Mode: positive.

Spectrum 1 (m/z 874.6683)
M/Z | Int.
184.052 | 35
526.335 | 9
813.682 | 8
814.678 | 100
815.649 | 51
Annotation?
Tentative composition C52H93NO7P+. A better scan would help confirm this. Elutes at 1375 s.

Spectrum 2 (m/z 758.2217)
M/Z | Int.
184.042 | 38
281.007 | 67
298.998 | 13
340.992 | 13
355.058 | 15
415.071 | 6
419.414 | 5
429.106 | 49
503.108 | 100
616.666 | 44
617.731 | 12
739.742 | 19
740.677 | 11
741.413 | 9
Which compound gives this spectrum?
Reads as siloxane background ion. A better scan would help confirm this. (p = 0.93). Elutes at 1375 s.

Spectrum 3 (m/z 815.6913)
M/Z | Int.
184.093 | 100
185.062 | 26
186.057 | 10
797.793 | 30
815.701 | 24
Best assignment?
Tentative composition C47H94N2O6P+. What was isolated is the M+2 isotope of that ion. Elutes at 1380 s.

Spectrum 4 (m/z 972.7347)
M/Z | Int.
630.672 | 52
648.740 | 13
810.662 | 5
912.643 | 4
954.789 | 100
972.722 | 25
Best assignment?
Tentative composition C54H102NO13+. A better scan would help confirm this. Elutes at 1380 s.

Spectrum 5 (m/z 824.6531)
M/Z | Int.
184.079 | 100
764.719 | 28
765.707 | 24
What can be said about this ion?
Composition C48H91NO7P+; not identified further. A better scan would help confirm this. Some main peaks are unassigned, so the spectrum may be mixed. Elutes at 1382 s.

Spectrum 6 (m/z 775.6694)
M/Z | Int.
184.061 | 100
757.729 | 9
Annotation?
Tentative composition C44H92N2O6P+. Elutes at 1385 s.

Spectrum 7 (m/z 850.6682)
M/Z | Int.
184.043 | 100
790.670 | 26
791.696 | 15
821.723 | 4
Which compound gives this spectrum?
Tentative composition C50H93NO7P+. A better scan would help confirm this. (p = 0.80). Elutes at 1386 s.

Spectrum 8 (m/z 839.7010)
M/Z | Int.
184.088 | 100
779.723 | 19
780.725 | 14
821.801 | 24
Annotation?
Likely the lipid SM 44:3;O2 (C49H95N2O6P, [M+H]+). A better scan would help confirm this. (p = 0.73). Elutes at 1398 s.
Peak assignments: 184.088 C13H12O+•

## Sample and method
Organism: Homo sapiens
Mass spectrometer: LTQ Velos ETD
Method: LC-MS/MS lipidomics positive mode
Material: blood plasma
Clinical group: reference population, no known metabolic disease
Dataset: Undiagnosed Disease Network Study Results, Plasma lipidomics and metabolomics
